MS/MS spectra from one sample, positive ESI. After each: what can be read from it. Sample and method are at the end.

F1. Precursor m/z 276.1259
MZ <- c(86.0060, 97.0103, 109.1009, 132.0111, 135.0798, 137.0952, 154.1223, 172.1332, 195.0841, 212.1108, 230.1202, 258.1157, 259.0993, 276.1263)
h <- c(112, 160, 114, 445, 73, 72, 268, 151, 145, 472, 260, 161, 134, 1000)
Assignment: Tentatively 2-(7-carboxyheptyl)-1,3-thiazolidine-4-carboxylic acid, O=C(O)CCCCCCCC1NC(C(=O)O)CS1 (C12H21NO4S, [M+H]+). Retention time: 169 s.
Candidates for C12H21NO4S [M+H]+, with the chance of each: 2-(7-carboxyheptyl)-1,3-thiazolidine-4-carboxylic acid, O=C(O)CCCCCCCC1NC(C(=O)O)CS1: 53%; none of these: 47%
Peaks: m/z 86.0060 C3H4NS+; m/z 97.0103 C5H5S+; m/z 109.1009 C8H13+; m/z 132.0111 C4H6NO2S+; m/z 135.0798 C9H11O+; m/z 137.0952 C9H13O+; m/z 154.1223 C9H16NO+; m/z 172.1332 C9H18NO2+; m/z 195.0841 C11H15OS+ loss of CH7NO3; m/z 212.1108 C11H18NOS+ loss of CH2O2 + H2O; m/z 230.1202 C11H20NO2S+ loss of CH2O2; m/z 258.1157 C12H20NO3S+ loss of H2O; m/z 259.0993 C12H19O4S+ loss of NH3; m/z 276.1263 precursor

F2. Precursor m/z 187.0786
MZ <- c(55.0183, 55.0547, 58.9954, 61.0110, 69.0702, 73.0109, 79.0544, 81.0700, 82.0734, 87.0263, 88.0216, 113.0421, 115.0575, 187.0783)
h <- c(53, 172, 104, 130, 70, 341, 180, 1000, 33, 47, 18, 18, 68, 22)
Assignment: Best ion formula, uncertain: C9H15O2S+. Retention time: 171 s.
Peaks: m/z 55.0183 C3H3O+; m/z 55.0547 C4H7+; m/z 58.9954 C2H3S+; m/z 61.0110 C2H5S+; m/z 69.0702 C5H9+; m/z 73.0109 C3H5S+; m/z 79.0544 C6H7+; m/z 81.0700 C6H9+; m/z 87.0263 C4H7S+; m/z 115.0575 C6H11S+ loss of C3H4O2; m/z 187.0783 precursor

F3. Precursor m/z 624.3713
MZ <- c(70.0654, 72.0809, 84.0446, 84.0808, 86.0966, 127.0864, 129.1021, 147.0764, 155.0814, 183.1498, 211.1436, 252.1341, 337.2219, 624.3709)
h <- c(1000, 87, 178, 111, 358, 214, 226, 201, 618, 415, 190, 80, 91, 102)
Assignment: Likely formula C29H49N7O8 ([M+H]+, ion C29H50N7O8+). Retention time: 172 s.
Peaks: m/z 70.0654 C4H8N+; m/z 72.0809 C4H10N+; m/z 84.0446 C4H6NO+; m/z 84.0808 C5H10N+; m/z 86.0966 C5H12N+; m/z 127.0864 C6H11N2O+; m/z 129.1021 C6H13N2O+; m/z 147.0764 C5H11N2O3+; m/z 155.0814 C7H11N2O2+; m/z 183.1498 C10H19N2O+; m/z 211.1436 C11H19N2O2+; m/z 252.1341 C12H18N3O3+; m/z 337.2219 C16H33O7+; m/z 624.3709 precursor

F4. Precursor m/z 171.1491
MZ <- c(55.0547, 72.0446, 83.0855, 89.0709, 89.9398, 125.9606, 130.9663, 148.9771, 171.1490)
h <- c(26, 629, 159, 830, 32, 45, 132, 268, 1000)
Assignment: Likely formula C9H18N2O ([M+H]+, ion C9H19N2O+). Retention time: 175 s.
Candidates for C9H18N2O [M+H]+, with the chance of each: 3-Cyclohexyl-1,1-dimethylurea, CN(C)C(=O)NC1CCCCC1: 14%; none of these: 86%
Peaks: m/z 72.0446 C3H6NO+ loss of C6H13N; m/z 83.0855 C6H11+ loss of C3H8N2O; m/z 89.0709 C3H9N2O+ loss of C6H10; m/z 171.1490 precursor

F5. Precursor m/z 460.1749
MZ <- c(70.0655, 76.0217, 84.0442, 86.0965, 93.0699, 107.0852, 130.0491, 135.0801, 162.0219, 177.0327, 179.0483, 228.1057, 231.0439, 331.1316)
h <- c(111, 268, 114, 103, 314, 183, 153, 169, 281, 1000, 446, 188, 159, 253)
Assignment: Best ion formula, uncertain: C19H30N3O8S+. Retention time: 179 s.
Candidates for C19H29N3O8S [M+H]+, with the chance of each: CCC=CC=CC(CC(=O)O)SCC(NC(=O)CCC(N)C(=O)O)C(=O)NCC(=O)O (in silico): 18%; none of these: 82%
Peaks: m/z 70.0655 C4H8N+; m/z 76.0217 C2H6NS+; m/z 84.0442 C4H6NO+; m/z 86.0965 C5H12N+; m/z 93.0699 C7H9+; m/z 107.0852 C8H11+; m/z 130.0491 C5H8NO3+; m/z 135.0801 C9H11O+; m/z 162.0219 C5H8NO3S+; m/z 228.1057 C11H18NO2S+; m/z 331.1316 C14H23N2O5S+

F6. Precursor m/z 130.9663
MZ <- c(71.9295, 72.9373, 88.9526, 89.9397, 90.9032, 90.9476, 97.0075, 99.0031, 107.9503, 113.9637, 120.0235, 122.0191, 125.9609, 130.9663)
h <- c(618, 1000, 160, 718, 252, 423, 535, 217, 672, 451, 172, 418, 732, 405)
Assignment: Likely iron adduct ion: FeC2H5NO2+. Retention time: 180 s.

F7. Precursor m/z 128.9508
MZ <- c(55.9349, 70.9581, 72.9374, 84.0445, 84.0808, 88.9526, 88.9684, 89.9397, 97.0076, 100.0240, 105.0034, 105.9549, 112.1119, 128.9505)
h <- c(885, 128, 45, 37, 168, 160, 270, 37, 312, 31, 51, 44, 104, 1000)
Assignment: Reads as inorganic or metal-containing ion. Retention time: 180 s.

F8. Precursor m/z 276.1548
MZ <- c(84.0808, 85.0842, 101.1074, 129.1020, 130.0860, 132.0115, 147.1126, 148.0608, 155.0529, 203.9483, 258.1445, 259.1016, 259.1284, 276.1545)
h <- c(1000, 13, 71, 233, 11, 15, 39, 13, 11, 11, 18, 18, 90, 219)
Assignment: Tentatively lysylglutamic acid, NCCCCC(N)C(=O)NC(CCC(=O)O)C(=O)O or a related isomer (C11H21N3O5, [M+H]+). Class: Carboxylic acids and derivatives. Retention time: 182 s.
Candidates for C11H21N3O5 [M+H]+, with the chance of each: lysylglutamic acid, NCCCCC(N)C(=O)NC(CCC(=O)O)C(=O)O: 53%; gamma-Glutamyllysine, NCCCCC(NC(=O)CCC(N)C(=O)O)C(=O)O: 3%; none of these: 44%
Peaks: m/z 84.0808 C5H10N+; m/z 101.1074 C5H13N2+; m/z 129.1020 C6H13N2O+; m/z 259.1284 C11H19N2O5+ loss of NH3; m/z 276.1545 precursor

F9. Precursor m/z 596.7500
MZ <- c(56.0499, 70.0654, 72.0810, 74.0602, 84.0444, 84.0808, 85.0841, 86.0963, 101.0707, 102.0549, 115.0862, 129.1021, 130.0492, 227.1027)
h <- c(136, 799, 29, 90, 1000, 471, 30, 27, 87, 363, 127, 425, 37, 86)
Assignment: By mass alone: 129.1021 C6H13N2O+, 115.0862 C5H11N2O+, 102.0549 C4H8NO2+, 101.0707 C4H9N2O+, 84.0808 C5H10N+, 84.0444 C4H6NO+, 74.0602 C3H8NO+, 70.0654 C4H8N+, 56.0499 C3H6N+. Commonly read as 84.0808 (lysine or pipecolate immonium), 84.0444 (glutamate or glutamine fragment), 70.0654 (proline immonium), though other structures fit. No confident formula. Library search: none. Retention time: 183 s.

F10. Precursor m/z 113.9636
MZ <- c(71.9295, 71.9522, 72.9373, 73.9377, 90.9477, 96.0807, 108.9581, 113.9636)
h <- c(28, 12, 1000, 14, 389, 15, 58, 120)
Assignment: Likely iron adduct ion: FeC2H4NO+. Retention time: 184 s.

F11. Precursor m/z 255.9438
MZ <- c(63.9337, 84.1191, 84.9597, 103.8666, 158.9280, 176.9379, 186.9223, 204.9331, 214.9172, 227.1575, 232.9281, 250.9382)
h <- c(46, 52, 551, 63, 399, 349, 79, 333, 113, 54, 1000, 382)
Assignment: Reads as inorganic or metal-containing ion. Retention time: 187 s.

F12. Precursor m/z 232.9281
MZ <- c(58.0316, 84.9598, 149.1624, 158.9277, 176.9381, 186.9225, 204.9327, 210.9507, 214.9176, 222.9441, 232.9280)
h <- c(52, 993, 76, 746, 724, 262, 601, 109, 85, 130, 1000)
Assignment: Reads as inorganic or metal-containing ion. Retention time: 190 s.

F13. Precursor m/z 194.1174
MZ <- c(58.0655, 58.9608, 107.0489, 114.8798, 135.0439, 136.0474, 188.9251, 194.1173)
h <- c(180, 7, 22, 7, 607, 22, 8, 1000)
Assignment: Tentatively (4-carboxyphenyl)methyl-trimethylazanium, C[N+](C)(C)Cc1ccc(C(=O)O)cc1 (C11H16NO2, [M]+). Retention time: 191 s.
Candidates for C11H16NO2 [M]+, with the chance of each: (4-carboxyphenyl)methyl-trimethylazanium, C[N+](C)(C)Cc1ccc(C(=O)O)cc1: 58%; (3-carboxyphenyl)methyl-trimethylazanium, C[N+](C)(C)Cc1cccc(C(=O)O)c1: 6%; none of these: 36%
Peaks: m/z 58.0655 C3H8N+; m/z 135.0439 C8H7O2+ loss of C3H9N; m/z 194.1173 precursor

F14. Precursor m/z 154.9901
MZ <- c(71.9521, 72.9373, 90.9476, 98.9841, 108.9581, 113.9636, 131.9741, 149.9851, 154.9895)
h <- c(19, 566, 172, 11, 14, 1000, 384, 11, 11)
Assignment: Reads as inorganic or metal-containing ion. Retention time: 193 s.

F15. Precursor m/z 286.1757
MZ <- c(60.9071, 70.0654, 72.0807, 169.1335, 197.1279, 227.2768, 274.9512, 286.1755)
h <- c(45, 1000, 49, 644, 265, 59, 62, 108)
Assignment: Tentatively Pro-Val-Ala, CC(NC(=O)C(NC(=O)C1CCCN1)C(C)C)C(=O)O or a related isomer (C13H23N3O4, [M+H]+). Class: Carboxylic acids and derivatives. Retention time: 194 s.
Candidates for C13H23N3O4 [M+H]+, with the chance of each: Pro-Val-Ala, CC(NC(=O)C(NC(=O)C1CCCN1)C(C)C)C(=O)O: 68%; none of these: 32%
Peaks: m/z 70.0654 C4H8N+; m/z 72.0807 C4H10N+; m/z 169.1335 C9H17N2O+; m/z 197.1279 C10H17N2O2+ loss of C3H7NO2; m/z 286.1755 precursor

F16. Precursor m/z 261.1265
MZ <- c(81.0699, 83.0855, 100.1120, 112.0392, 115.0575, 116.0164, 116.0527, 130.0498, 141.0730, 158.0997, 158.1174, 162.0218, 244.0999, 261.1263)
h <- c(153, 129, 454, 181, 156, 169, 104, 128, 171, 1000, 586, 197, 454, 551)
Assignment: Tentatively 2-[(2-pentyl-1,3-thiazolidine-4-carbonyl)amino]acetic acid, CCCCCC1NC(C(=O)NCC(=O)O)CS1 or a related isomer (C11H20N2O3S, [M+H]+). Retention time: 194 s.
Candidates for C11H20N2O3S [M+H]+, with the chance of each: 2-[(2-pentyl-1,3-thiazolidine-4-carbonyl)amino]acetic acid, CCCCCC1NC(C(=O)NCC(=O)O)CS1: 66%; none of these: 34%
Peaks: m/z 81.0699 C6H9+; m/z 83.0855 C6H11+; m/z 100.1120 C6H14N+; m/z 112.0392 C5H6NO2+; m/z 115.0575 C6H11S+; m/z 116.0164 C4H6NOS+; m/z 116.0527 C5H10NS+; m/z 130.0498 C5H8NO3+; m/z 141.0730 C8H13S+; m/z 158.0997 C8H16NS+; m/z 158.1174 C8H16NO2+; m/z 162.0218 C5H8NO3S+ loss of C6H13N; m/z 244.0999 C11H18NO3S+ loss of NH3; m/z 261.1263 precursor

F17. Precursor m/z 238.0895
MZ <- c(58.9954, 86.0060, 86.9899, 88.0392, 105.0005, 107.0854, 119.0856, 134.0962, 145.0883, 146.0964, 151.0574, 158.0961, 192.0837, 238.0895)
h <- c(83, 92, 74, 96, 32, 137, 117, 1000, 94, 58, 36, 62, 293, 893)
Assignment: Tentatively 2-(3,4-dimethylphenyl)-1,3-thiazolidine-4-carboxylic acid, Cc1ccc(C2NC(C(=O)O)CS2)cc1C or a related isomer (C12H15NO2S, [M+H]+). Retention time: 195 s.
Candidates for C12H15NO2S [M+H]+, with the chance of each: 2-(3,5-dimethylphenyl)-1,3-thiazolidine-4-carboxylic acid, Cc1cc(C)cc(C2NC(C(=O)O)CS2)c1: 30%; 2-(3,4-dimethylphenyl)-1,3-thiazolidine-4-carboxylic acid, Cc1ccc(C2NC(C(=O)O)CS2)cc1C: 27%; 2-(2,5-dimethylphenyl)-1,3-thiazolidine-4-carboxylic acid, Cc1ccc(C)c(C2NC(C(=O)O)CS2)c1: 3%; none of these: 40%
Peaks: m/z 58.9954 C2H3S+; m/z 86.0060 C3H4NS+; m/z 86.9899 C3H3OS+; m/z 88.0392 C3H6NO2+; m/z 107.0854 C8H11+; m/z 119.0856 C9H11+; m/z 134.0962 C9H12N+; m/z 146.0964 C10H12N+ loss of C2H4O2S; m/z 158.0961 C11H12N+ loss of CH4O2S; m/z 192.0837 C11H14NS+ loss of CH2O2; m/z 238.0895 precursor

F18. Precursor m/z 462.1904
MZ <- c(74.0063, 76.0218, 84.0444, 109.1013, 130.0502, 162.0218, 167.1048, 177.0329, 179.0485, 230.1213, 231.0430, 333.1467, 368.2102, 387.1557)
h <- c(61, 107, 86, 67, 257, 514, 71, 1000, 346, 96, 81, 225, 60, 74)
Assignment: Likely formula C19H31N3O8S ([M+H]+, ion C19H32N3O8S+). Class: Carboxylic acids and derivatives. Retention time: 199 s.
Peaks: m/z 74.0063 C2H4NS+; m/z 76.0218 C2H6NS+; m/z 84.0444 C4H6NO+; m/z 109.1013 C8H13+; m/z 130.0502 C5H8NO3+; m/z 162.0218 C5H8NO3S+; m/z 230.1213 C11H20NO2S+; m/z 333.1467 C14H25N2O5S+

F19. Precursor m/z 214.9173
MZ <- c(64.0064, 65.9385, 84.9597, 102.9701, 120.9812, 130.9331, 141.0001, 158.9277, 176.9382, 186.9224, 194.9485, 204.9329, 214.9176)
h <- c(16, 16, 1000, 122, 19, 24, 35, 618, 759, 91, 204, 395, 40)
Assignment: Reads as inorganic or metal-containing ion. Retention time: 203 s.

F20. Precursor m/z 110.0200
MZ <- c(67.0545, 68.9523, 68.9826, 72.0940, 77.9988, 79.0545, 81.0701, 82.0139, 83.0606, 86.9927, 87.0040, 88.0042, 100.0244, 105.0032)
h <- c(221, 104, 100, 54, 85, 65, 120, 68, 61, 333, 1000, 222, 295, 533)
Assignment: Likely magnesium adduct ion: MgC2H4N3O+. Retention time: 204 s.

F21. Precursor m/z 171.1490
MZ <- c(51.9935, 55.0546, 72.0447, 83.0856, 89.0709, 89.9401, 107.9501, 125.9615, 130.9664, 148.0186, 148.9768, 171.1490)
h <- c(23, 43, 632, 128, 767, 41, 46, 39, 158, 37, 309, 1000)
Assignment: Tentatively 3-Cyclohexyl-1,1-dimethylurea, CN(C)C(=O)NC1CCCCC1 (C9H18N2O, [M+H]+). Retention time: 206 s.
Candidates for C9H18N2O [M+H]+, with the chance of each: 3-Cyclohexyl-1,1-dimethylurea, CN(C)C(=O)NC1CCCCC1: 59%; none of these: 41%
Peaks: m/z 55.0546 C4H7+; m/z 72.0447 C3H6NO+ loss of C6H13N; m/z 83.0856 C6H11+ loss of C3H8N2O; m/z 89.0709 C3H9N2O+ loss of C6H10; m/z 171.1490 precursor

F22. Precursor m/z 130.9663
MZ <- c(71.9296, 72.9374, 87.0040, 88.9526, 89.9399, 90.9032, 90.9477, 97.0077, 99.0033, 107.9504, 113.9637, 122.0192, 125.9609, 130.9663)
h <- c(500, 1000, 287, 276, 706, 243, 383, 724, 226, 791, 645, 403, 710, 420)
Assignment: Likely iron adduct ion: FeC2H5NO2+. Retention time: 210 s.

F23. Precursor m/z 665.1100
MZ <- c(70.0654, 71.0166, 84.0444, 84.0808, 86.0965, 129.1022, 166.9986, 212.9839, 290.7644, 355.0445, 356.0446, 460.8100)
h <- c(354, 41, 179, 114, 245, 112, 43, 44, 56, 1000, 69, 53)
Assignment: By mass alone: 129.1022 C6H13N2O+, 86.0965 C5H12N+, 84.0808 C5H10N+, 84.0444 C4H6NO+, 70.0654 C4H8N+. Commonly read as 86.0965 (leucine or isoleucine immonium), 84.0444 (glutamate or glutamine fragment), 70.0654 (proline immonium), though other structures fit. No confident formula. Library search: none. Retention time: 219 s.

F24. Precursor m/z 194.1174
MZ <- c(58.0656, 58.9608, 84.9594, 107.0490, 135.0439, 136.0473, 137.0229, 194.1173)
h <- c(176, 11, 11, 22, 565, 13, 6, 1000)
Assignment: Tentatively (4-carboxyphenyl)methyl-trimethylazanium, C[N+](C)(C)Cc1ccc(C(=O)O)cc1 (C11H16NO2, [M]+). Retention time: 221 s.
Candidates for C11H16NO2 [M]+, with the chance of each: (4-carboxyphenyl)methyl-trimethylazanium, C[N+](C)(C)Cc1ccc(C(=O)O)cc1: 58%; (3-carboxyphenyl)methyl-trimethylazanium, C[N+](C)(C)Cc1cccc(C(=O)O)c1: 6%; none of these: 36%
Peaks: m/z 58.0656 C3H8N+; m/z 135.0439 C8H7O2+ loss of C3H9N; m/z 194.1173 precursor

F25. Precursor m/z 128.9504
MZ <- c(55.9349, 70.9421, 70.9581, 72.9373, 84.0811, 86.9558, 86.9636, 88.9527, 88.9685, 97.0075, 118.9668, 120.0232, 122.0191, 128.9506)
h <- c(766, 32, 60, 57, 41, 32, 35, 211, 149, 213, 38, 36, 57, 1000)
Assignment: Reads as inorganic or metal-containing ion. Retention time: 222 s.

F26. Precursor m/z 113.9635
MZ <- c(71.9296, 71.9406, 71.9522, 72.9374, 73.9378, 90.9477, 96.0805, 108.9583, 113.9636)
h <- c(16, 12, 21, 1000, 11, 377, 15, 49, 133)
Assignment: Likely iron adduct ion: FeC2H4NO+. Retention time: 226 s.

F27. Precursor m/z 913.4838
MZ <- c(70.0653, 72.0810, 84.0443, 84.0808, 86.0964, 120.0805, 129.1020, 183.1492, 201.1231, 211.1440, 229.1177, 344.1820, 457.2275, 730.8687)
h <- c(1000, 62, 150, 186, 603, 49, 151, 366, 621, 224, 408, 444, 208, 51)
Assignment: Likely formula C41H68N8O15 ([M+H]+, ion C41H69N8O15+). Retention time: 228 s.
Peaks: m/z 70.0653 C4H8N+; m/z 72.0810 C4H10N+; m/z 84.0443 C4H6NO+; m/z 84.0808 C5H10N+; m/z 86.0964 C5H12N+; m/z 120.0805 C8H10N+; m/z 129.1020 C6H13N2O+; m/z 183.1492 C10H19N2O+; m/z 201.1231 C9H17N2O3+; m/z 211.1440 C11H19N2O2+; m/z 229.1177 C10H17N2O4+

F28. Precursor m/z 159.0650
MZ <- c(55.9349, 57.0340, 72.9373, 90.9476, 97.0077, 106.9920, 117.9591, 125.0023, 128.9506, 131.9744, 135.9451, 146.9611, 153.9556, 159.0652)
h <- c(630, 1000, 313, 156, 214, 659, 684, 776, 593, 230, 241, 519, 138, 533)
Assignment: Best ion formula, uncertain: C7H11O4+. A better scan would help confirm this. Some main peaks are unassigned, so the spectrum may be mixed. Retention time: 232 s.

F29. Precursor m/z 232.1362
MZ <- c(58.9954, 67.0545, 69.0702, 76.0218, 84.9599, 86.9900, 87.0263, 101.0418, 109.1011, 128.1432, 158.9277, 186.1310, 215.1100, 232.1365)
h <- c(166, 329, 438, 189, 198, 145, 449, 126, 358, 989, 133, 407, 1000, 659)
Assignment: Tentatively 2-heptyl-1,3-thiazolidine-4-carboxylic acid, CCCCCCCC1NC(C(=O)O)CS1 (C11H21NO2S, [M+H]+). Retention time: 236 s.
Candidates for C11H21NO2S [M+H]+, with the chance of each: 2-heptyl-1,3-thiazolidine-4-carboxylic acid, CCCCCCCC1NC(C(=O)O)CS1: 52%; 2-heptan-3-yl-1,3-thiazolidine-4-carboxylic acid, CCCCC(CC)C1NC(C(=O)O)CS1: 6%; none of these: 42%
Peaks: m/z 58.9954 C2H3S+; m/z 67.0545 C5H7+; m/z 69.0702 C5H9+; m/z 76.0218 C2H6NS+; m/z 86.9900 C3H3OS+; m/z 87.0263 C4H7S+; m/z 101.0418 C5H9S+; m/z 109.1011 C8H13+; m/z 128.1432 C8H18N+; m/z 186.1310 C10H20NS+ loss of CH2O2; m/z 215.1100 C11H19O2S+ loss of NH3; m/z 232.1365 precursor

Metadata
Source: Mus musculus
Acquired on: Q Exactive
Preparation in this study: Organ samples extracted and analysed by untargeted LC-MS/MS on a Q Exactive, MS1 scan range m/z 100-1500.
Material: brain
Sex: female
Dataset: ABX 3D Mouse Plates 22-28
